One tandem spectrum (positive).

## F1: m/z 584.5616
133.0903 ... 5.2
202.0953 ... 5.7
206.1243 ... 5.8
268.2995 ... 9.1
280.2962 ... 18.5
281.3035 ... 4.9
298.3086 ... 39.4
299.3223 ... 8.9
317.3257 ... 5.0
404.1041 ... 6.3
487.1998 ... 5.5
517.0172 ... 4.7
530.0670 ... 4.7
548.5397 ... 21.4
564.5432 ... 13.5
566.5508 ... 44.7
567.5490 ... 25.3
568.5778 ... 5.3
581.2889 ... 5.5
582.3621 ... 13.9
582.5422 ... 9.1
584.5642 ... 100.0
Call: A weak lead: Cer 36:0;O3, C36H73NO4, [M+H]+. Elutes at 591 s.

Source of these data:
Species: Homo sapiens
Instrument: maXis impact HD
Study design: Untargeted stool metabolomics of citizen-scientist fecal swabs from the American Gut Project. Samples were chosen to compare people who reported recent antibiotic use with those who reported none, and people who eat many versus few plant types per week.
Extract: 90% ethanol-water
Method: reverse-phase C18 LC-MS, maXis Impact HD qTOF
Material: stool (fecal swab)
Project: American Gut Phase 1 - Metabolomics
Keywords: human, stool, fecal, metabolome
